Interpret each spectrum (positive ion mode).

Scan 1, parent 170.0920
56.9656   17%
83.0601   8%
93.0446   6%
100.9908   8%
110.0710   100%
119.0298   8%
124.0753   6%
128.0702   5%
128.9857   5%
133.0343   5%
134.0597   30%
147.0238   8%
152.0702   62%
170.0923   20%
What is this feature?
The ion is C7H12N3O2+. This scan alone may not settle the call. Retention 20 s.

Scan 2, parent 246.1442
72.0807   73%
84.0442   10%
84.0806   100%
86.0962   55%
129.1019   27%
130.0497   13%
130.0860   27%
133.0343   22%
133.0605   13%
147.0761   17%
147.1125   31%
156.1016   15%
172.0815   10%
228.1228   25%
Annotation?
Formula candidates: C10H20N3O4+, score 0.87. If right, neutral C10H19N3O4, [M+H]+. Under C10H20N3O4+: fragments: 156.1016 C8H14NO2+, 147.1125 C6H15N2O2+, 147.0761 C5H11N2O3+, 133.0605 C4H9N2O3+, 130.0860 C6H12NO2+, 130.0497 C5H8NO3+, 129.1019 C6H13N2O+, 86.0962 C5H12N+, 84.0806 C5H10N+, 84.0442 C4H6NO+, 72.0807 C4H10N+. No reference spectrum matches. Retention 21 s.

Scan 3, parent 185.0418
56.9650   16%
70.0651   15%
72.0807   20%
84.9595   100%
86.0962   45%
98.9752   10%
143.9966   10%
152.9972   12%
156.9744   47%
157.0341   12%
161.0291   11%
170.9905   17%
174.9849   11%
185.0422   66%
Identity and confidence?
Formula: undetermined. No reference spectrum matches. Retention 21 s.

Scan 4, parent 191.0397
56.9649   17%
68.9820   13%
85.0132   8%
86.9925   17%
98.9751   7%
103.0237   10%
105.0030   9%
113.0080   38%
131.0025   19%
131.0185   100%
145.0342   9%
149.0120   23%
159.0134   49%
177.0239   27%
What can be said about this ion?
Neutral losses: CH4O to 159.0134, C2H4O2 to 131.0185. Formula: undetermined. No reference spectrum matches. Retention 19 s.

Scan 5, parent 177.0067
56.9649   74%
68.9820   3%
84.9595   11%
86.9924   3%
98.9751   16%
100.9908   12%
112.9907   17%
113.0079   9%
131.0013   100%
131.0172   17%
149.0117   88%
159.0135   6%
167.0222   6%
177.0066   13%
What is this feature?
Likely metal adduct ion. Retention 19 s.

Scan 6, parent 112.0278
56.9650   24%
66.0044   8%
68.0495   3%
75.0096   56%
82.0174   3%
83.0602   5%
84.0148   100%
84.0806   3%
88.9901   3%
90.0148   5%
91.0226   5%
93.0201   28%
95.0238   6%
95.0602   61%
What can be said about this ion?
Low-mass fragments fit 95.0238 C4H3N2O+. Formula: undetermined. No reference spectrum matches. Retention 20 s.

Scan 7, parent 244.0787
70.0650   42% = C4H8N+
84.0442   13% = C4H6NO+
84.0806   61% = C5H10N+
86.0962   17% = C5H12N+
112.0502   41%
116.0703   13% = C5H10NO2+
131.0186   12%
152.0701   9% = C8H10NO2+
157.0342   18%
175.0447   27%
226.0681   10% = C8H13NNaO5+
226.1188   11%
227.1021   11%
244.0789   100% = C8H15NNaO6+ (precursor)
Annotation?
Likely formula C8H15NO6 ([M+Na]+, ion C8H15NNaO6+). Retention 20 s.
Chance of each structure for C8H15NO6 [M+Na]+: N-acetylglucosamine, CC(=O)NC1C(O)OC(CO)C(O)C1O (25%) | CN(C=O)C1C(O)OC(CO)C(O)C1O (14%) | N-Acetyl-D-Mannosamine, CC(=O)NC(C=O)C(O)C(O)C(O)CO (9%) | not listed (52%)

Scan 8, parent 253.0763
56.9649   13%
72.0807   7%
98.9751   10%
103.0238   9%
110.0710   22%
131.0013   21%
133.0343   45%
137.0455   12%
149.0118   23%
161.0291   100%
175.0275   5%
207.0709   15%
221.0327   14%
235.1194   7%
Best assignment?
Neutral losses: CH2O2 to 207.0709. Low-mass fragments fit 137.0455 C5H5N4O+, 110.0710 C5H8N3+, 72.0807 C4H10N+. Formula: undetermined. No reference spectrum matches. Retention 20 s.

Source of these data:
Species: Mus musculus
Instrument: Q Exactive
Preparation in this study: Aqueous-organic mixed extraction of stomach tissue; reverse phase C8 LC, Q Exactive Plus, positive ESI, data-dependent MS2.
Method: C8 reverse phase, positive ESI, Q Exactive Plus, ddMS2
Material: stomach tissue
Project: Mice GIMap Stomach Positive
